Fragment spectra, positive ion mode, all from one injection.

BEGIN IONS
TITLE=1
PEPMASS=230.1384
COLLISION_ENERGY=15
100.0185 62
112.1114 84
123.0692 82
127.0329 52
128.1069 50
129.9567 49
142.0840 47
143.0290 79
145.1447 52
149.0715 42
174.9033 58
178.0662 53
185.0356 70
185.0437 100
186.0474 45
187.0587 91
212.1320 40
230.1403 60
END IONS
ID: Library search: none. No formula scored well. Retention 2.3 min.

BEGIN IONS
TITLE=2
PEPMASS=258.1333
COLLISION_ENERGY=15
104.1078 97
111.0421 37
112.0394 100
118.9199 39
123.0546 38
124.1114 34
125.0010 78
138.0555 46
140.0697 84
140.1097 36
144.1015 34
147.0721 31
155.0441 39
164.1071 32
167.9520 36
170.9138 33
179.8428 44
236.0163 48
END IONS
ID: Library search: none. No formula scored well. Fragments with one fitting formula: 138.0555 C7H8NO2+, 112.0394 C5H6NO2+, 104.1078 C5H14NO+. Commonly read as 104.1078 (choline), though other structures fit. Retention 2.3 min.

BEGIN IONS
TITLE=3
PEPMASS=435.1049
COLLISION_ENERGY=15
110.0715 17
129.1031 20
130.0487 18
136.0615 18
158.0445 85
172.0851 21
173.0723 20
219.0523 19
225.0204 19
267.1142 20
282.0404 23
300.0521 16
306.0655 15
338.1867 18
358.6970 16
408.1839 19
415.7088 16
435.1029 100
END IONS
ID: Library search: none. No formula scored well. Mass differences fit C5H7NO3 to 306.0655. Fragments with one fitting formula: 129.1031 C6H13N2O+, 110.0715 C5H8N3+. Commonly read as 110.0715 (histidine immonium), though other structures fit. Retention 3.9 min.

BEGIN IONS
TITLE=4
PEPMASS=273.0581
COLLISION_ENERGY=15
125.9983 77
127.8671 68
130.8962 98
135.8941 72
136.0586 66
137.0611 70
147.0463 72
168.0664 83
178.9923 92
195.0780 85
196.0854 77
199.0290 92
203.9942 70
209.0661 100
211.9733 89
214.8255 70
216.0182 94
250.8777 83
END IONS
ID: The ion is C10H10N4NaO4+. This ion alone may not settle the call. Some main peaks are unassigned, so the spectrum may be mixed. Retention 4.0 min.

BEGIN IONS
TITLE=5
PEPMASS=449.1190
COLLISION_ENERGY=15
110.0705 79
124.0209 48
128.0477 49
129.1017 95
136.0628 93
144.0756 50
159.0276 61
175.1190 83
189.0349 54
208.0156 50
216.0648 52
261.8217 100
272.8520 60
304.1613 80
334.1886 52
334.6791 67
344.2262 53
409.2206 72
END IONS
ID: C16H22N6NaO6S+; most likely C16H22N6O6S as [M+Na]+. No structure assigned. Class: 5'-deoxyribonucleosides. This ion alone may not settle the call. Estimated probability 0.91. Retention 4.7 min.
Assigned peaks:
124.0209 C6H6NS+
128.0477 C7H7NNa+
129.1017 C6H13N2O+
136.0628 C5H6N5+
175.1190 C6H15N4O2+
216.0648 C4H14N3O5S+

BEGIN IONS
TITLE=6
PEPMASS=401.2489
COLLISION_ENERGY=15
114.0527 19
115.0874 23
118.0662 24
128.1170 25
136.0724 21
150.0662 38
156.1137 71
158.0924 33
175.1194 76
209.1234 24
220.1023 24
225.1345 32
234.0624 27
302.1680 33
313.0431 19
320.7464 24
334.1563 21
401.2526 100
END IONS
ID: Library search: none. No formula scored well. Fragments with one fitting formula: 158.0924 C6H12N3O2+, 118.0662 C8H8N+, 115.0874 C5H11N2O+. Retention 5.1 min.

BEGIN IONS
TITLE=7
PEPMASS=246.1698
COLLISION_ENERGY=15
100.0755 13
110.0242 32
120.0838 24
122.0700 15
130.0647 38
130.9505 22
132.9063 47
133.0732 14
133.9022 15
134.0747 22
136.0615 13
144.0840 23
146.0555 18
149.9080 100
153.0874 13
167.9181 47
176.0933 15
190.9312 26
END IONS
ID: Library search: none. No formula scored well. Retention 5.2 min.

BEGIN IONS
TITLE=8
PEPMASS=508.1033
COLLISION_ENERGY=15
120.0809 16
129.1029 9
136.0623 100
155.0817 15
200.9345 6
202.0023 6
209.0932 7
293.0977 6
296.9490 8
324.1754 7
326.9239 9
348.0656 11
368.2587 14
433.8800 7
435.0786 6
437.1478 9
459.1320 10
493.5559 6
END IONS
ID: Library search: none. No formula scored well. Fragments with one fitting formula: 129.1029 C6H13N2O+, 120.0809 C8H10N+. Commonly read as 120.0809 (phenylalanine immonium), though other structures fit. The spectrum may be mixed. Retention 5.3 min.

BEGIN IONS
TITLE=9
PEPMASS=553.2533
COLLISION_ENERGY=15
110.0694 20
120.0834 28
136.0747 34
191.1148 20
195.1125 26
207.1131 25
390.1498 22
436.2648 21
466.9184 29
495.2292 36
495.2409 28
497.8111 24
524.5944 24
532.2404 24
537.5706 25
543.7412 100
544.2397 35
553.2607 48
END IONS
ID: Ion formula probably C28H42O9P+. This ion alone may not settle the call. Some main peaks are unassigned, so the spectrum may be mixed. The spectrum may be mixed. Retention 5.7 min.

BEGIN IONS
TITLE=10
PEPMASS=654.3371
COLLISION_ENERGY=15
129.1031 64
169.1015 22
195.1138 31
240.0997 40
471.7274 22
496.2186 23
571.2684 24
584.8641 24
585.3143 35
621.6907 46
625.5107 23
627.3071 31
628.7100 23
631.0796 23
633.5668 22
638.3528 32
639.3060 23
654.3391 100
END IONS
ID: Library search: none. No formula scored well. Fragments with one fitting formula: 169.1015 C13H13+, 129.1031 C6H13N2O+. The spectrum may be mixed. Retention 6.0 min.

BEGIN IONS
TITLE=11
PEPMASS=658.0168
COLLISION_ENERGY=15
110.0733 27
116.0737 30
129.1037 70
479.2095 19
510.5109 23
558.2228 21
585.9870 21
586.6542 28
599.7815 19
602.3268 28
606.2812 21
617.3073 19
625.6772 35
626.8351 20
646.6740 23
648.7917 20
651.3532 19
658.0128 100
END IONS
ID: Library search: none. No formula scored well. The spectrum may be mixed. Retention 6.2 min.

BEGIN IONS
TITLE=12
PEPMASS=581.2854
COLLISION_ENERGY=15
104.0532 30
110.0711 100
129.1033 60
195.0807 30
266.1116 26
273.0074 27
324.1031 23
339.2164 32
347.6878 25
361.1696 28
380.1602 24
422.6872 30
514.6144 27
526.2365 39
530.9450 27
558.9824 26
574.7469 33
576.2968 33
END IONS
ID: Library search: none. No formula scored well. Fragments with one fitting formula: 129.1033 C6H13N2O+, 110.0711 C5H8N3+. Commonly read as 110.0711 (histidine immonium), though other structures fit. The spectrum may be mixed. Retention 6.5 min.

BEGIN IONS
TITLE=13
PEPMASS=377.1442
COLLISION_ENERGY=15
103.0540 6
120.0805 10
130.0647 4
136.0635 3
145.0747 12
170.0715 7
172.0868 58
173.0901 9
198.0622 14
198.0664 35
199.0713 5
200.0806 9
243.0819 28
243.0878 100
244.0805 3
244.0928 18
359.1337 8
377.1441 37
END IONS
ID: Likely Riboflavin, Cc1cc2nc3c(=O)[nH]c(=O)nc-3n(CC(O)C(O)C(O)CO)c2cc1C (C17H20N4O6, [M+H]+). Class: Pteridines and derivatives. A better scan would help confirm this. Estimated probability 0.83. Retention 6.7 min.
Structure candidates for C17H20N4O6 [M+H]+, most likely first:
Riboflavin, Cc1cc2nc3c(=O)[nH]c(=O)nc-3n(CC(O)C(O)C(O)CO)c2cc1C (0.83)
none of these (0.17)
Assigned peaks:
103.0540 C8H7+
120.0805 C8H10N+
170.0715 C10H8N3+
172.0868 C10H10N3+
198.0664 C11H8N3O+
377.1441 C17H21N4O6+ precursor

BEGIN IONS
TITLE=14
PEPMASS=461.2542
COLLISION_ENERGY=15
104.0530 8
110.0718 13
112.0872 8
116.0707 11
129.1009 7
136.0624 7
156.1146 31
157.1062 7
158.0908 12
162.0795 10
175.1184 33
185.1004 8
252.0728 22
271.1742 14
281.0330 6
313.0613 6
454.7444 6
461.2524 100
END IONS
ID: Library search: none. No formula scored well. Fragments with one fitting formula: 116.0707 C5H10NO2+, 112.0872 C5H10N3+. The spectrum may be mixed. Retention 6.8 min.

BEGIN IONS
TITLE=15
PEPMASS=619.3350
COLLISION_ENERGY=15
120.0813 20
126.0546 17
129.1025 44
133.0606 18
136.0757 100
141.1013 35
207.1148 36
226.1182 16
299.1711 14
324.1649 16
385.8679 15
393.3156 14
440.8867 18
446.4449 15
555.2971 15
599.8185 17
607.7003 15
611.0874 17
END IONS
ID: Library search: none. No formula scored well. Fragments with one fitting formula: 129.1025 C6H13N2O+, 120.0813 C8H10N+. Commonly read as 120.0813 (phenylalanine immonium), though other structures fit. The spectrum may be mixed. Retention 7.1 min.

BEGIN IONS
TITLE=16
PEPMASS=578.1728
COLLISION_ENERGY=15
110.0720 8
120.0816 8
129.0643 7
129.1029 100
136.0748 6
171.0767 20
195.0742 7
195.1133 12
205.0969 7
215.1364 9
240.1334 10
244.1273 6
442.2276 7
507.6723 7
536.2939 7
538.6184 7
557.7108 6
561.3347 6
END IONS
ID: Reads as multiply charged ion. This ion alone may not settle the call. Estimated probability 0.90. The spectrum may be mixed. Retention 7.7 min.

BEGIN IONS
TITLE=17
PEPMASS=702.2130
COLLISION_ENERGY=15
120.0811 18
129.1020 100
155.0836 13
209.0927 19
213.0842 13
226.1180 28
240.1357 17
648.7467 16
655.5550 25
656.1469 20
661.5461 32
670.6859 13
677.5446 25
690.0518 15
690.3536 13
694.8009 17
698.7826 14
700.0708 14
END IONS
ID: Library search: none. No formula scored well. Fragments with one fitting formula: 120.0811 C8H10N+. Commonly read as 120.0811 (phenylalanine immonium), though other structures fit. The spectrum may be mixed. Retention 7.8 min.

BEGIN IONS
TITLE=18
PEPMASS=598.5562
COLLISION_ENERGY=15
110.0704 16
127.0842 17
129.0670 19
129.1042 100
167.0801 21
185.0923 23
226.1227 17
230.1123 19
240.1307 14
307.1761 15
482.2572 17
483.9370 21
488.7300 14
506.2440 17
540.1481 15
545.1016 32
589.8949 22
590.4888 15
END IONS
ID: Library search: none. No formula scored well. The spectrum may be mixed. Retention 7.8 min.

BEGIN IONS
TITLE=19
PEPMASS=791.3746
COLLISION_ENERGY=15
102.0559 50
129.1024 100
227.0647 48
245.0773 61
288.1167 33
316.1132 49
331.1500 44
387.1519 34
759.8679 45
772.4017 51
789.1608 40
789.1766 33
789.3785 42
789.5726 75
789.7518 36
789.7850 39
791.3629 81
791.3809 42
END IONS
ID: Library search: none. No formula scored well. Fragments with one fitting formula: 129.1024 C6H13N2O+, 102.0559 C4H8NO2+. The spectrum may be mixed. Retention 8.1 min.

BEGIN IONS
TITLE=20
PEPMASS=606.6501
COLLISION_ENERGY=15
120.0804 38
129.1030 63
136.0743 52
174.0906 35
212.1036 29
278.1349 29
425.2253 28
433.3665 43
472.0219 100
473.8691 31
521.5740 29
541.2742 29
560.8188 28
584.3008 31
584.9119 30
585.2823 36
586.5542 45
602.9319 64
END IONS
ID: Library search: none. No formula scored well. Fragments with one fitting formula: 129.1030 C6H13N2O+, 120.0804 C8H10N+. Commonly read as 120.0804 (phenylalanine immonium), though other structures fit. The spectrum may be mixed. Retention 8.6 min.

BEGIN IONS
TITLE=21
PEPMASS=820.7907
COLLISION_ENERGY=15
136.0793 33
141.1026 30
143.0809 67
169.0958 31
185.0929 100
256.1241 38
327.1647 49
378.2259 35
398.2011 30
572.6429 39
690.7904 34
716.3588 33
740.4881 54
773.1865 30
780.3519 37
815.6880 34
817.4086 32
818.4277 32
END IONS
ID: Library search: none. No formula scored well. Fragments with one fitting formula: 141.1026 C7H13N2O+. The spectrum may be mixed. Retention 8.6 min.

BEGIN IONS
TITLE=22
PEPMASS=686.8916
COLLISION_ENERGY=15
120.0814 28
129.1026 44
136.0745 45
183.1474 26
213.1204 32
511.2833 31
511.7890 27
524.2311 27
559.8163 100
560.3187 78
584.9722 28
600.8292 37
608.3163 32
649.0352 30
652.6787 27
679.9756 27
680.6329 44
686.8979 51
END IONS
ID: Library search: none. No formula scored well. Fragments with one fitting formula: 129.1026 C6H13N2O+, 120.0814 C8H10N+. Commonly read as 120.0814 (phenylalanine immonium), though other structures fit. The spectrum may be mixed. Retention 9.1 min.

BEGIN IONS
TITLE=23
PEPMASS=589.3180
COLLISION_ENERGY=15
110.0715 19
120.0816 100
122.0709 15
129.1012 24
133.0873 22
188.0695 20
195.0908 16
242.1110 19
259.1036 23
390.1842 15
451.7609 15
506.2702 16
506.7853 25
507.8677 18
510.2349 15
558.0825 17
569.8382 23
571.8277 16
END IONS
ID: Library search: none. No formula scored well. Fragments with one fitting formula: 122.0709 C6H8N3+, 120.0816 C8H10N+, 110.0715 C5H8N3+. Commonly read as 120.0816 (phenylalanine immonium), 110.0715 (histidine immonium), though other structures fit. The spectrum may be mixed. Retention 9.3 min.

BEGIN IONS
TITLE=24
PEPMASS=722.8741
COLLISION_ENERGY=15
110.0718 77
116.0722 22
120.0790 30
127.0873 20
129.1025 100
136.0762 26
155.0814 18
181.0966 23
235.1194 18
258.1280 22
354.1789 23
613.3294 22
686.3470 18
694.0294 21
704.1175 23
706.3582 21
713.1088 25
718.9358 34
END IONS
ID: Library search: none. No formula scored well. Fragments with one fitting formula: 136.0762 C8H10NO+, 129.1025 C6H13N2O+, 127.0873 C6H11N2O+. Commonly read as 136.0762 (tyrosine immonium), though other structures fit. The spectrum may be mixed. Retention 9.6 min.

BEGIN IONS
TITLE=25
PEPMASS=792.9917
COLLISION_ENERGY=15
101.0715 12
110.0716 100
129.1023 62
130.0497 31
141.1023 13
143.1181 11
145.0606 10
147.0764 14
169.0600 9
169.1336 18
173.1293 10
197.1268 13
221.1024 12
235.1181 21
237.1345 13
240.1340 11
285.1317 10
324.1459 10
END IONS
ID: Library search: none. No formula scored well. Fragments with one fitting formula: 147.0764 C5H11N2O3+, 145.0606 C5H9N2O3+, 143.1181 C7H15N2O+, 130.0497 C5H8NO3+, 101.0715 C4H9N2O+. The spectrum may be mixed. Retention 9.7 min.

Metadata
Mass spectrometer: Waters SYNAPT G2-S
